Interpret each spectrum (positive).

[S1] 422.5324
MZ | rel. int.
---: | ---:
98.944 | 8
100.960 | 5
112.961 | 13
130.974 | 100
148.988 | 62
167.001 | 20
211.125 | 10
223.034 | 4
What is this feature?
Reads as inorganic or metal-containing ion. It comes off at 1.0 min.

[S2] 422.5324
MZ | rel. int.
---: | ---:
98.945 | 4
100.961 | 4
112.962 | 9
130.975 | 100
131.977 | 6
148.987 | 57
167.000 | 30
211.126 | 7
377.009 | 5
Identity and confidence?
Reads as inorganic or metal-containing ion. It comes off at 1.5 min.

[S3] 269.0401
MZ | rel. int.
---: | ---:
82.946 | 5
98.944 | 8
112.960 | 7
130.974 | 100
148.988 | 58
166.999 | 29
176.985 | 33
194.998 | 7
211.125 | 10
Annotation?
Reads as inorganic or metal-containing ion. It comes off at 0.6 min.

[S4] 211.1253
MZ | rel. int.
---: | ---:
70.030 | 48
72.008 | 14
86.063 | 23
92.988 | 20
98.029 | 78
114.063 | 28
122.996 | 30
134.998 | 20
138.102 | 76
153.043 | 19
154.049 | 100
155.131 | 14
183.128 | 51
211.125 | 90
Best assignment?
No confident formula. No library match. It comes off at 2.7 min.

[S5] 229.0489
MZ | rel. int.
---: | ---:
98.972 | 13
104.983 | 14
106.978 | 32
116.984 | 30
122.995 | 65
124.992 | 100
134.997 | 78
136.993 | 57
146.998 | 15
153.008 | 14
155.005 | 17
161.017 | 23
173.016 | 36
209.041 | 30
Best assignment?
Precursor loses HF to 209.041. No confident formula. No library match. It comes off at 1.8 min.

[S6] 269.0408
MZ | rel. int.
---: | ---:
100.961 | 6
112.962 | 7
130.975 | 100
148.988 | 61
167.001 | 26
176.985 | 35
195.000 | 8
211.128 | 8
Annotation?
Reads as inorganic or metal-containing ion. It comes off at 1.7 min.

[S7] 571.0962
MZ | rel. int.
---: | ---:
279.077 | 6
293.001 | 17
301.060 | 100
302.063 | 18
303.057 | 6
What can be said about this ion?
Ranked ion formulas (unconfirmed): C25H23N4O8S2+, score 0.12. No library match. It comes off at 2.6 min.

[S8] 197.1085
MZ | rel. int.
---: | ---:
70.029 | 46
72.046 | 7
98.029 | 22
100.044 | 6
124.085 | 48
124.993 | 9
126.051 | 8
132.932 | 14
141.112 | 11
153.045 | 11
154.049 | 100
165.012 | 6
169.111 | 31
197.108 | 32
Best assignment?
No confident formula. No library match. It comes off at 1.3 min.

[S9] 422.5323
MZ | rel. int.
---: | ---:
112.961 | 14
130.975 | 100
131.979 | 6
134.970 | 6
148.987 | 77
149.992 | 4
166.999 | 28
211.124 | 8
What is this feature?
Reads as inorganic or metal-containing ion. It comes off at 2.1 min.

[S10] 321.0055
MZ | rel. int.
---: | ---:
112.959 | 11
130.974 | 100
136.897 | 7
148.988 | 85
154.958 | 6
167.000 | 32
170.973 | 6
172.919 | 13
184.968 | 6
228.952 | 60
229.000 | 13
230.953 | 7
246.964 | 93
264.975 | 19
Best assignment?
Reads as inorganic or metal-containing ion. It comes off at 0.3 min.

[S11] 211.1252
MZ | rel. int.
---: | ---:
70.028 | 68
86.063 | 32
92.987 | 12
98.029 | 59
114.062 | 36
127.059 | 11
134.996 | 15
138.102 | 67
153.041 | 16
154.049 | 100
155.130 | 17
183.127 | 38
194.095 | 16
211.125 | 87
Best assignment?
No confident formula. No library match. It comes off at 3.4 min.

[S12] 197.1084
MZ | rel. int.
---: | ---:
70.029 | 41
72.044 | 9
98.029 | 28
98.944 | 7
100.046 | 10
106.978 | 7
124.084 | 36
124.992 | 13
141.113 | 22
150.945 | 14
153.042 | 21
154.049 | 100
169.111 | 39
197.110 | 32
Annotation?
No confident formula. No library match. It comes off at 1.9 min.

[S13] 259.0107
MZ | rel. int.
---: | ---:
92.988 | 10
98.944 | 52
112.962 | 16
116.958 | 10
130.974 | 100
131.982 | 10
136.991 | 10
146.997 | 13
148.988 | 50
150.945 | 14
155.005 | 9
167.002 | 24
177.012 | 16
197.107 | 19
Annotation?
Reads as inorganic or metal-containing ion. It comes off at 1.2 min.

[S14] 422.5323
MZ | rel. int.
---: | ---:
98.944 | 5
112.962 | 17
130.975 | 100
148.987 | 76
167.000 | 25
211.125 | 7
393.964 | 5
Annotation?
Reads as inorganic or metal-containing ion. It comes off at 0.2 min.

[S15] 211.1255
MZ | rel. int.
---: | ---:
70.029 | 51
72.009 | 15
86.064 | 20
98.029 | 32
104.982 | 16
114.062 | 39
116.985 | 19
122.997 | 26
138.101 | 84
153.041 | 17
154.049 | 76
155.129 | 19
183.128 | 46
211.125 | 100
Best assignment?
No confident formula. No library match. It comes off at 2.0 min.

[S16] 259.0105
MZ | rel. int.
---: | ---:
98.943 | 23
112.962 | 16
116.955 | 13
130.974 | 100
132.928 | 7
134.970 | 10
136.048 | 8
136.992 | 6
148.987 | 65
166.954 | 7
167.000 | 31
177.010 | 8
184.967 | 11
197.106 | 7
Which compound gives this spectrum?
Reads as inorganic or metal-containing ion. It comes off at 2.5 min.

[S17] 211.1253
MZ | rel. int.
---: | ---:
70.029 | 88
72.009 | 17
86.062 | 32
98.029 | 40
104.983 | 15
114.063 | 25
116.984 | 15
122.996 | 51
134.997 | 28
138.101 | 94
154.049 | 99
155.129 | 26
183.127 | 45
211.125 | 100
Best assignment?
No confident formula. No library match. It comes off at 0.1 min.

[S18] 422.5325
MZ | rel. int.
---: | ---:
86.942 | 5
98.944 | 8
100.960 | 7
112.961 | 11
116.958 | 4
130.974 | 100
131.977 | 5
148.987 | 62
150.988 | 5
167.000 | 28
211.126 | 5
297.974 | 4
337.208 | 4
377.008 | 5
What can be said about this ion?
Reads as inorganic or metal-containing ion. It comes off at 3.0 min.

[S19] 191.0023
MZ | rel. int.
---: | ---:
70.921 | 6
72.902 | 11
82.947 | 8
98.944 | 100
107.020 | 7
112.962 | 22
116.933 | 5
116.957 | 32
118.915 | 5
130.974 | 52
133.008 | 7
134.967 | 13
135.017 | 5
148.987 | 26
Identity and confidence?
Reads as inorganic or metal-containing ion. It comes off at 0.2 min.

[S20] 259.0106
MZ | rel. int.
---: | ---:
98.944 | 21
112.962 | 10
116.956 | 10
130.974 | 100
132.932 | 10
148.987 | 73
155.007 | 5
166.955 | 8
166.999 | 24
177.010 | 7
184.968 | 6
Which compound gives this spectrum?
Reads as inorganic or metal-containing ion. This scan alone may not settle the call. It comes off at 0.3 min.

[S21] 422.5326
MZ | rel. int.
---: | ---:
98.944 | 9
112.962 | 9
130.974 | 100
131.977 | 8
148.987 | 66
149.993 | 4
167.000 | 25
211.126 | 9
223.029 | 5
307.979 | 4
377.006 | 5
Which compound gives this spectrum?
Reads as inorganic or metal-containing ion. It comes off at 3.6 min.

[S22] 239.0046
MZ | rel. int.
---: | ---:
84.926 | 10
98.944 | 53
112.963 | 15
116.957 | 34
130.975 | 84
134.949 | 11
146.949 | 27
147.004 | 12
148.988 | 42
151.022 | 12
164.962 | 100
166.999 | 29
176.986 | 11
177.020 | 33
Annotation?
Reads as inorganic or metal-containing ion. It comes off at 0.2 min.

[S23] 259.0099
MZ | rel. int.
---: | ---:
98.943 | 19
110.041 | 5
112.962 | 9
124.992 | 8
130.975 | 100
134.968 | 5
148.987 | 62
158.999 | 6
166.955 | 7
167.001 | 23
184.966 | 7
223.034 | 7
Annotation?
Reads as inorganic or metal-containing ion. This scan alone may not settle the call. It comes off at 3.1 min.

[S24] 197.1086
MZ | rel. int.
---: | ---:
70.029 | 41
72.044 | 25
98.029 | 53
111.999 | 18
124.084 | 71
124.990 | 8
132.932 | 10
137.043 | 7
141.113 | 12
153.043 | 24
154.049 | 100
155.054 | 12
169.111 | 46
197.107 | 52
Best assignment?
No confident formula. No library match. It comes off at 3.5 min.

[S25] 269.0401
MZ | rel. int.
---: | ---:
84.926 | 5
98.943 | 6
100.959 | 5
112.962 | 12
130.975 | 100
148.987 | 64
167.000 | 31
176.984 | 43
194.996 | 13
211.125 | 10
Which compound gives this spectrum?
Reads as inorganic or metal-containing ion. It comes off at 1.1 min.

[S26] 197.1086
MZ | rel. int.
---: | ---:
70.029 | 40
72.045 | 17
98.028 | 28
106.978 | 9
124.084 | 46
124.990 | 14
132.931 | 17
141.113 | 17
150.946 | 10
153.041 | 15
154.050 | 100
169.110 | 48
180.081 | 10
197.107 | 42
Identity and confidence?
No confident formula. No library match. It comes off at 0.7 min.

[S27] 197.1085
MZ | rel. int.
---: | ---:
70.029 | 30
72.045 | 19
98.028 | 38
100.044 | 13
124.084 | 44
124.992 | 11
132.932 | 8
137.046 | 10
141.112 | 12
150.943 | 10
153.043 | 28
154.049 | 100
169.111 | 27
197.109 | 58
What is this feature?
No confident formula. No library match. It comes off at 2.7 min.

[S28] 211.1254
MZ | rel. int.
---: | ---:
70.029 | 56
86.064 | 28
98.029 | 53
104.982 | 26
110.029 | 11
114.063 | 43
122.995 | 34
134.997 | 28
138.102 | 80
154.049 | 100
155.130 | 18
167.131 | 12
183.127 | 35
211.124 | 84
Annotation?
No confident formula. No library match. It comes off at 1.4 min.

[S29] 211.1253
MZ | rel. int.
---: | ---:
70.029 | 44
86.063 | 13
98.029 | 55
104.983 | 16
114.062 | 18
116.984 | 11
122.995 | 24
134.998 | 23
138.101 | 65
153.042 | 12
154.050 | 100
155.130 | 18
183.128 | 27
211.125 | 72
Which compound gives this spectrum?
No confident formula. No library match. It comes off at 0.7 min.

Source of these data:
Instrument: impact HD
This injection: run type: pooled QC
Study: Human Skin Microbiome Isolates
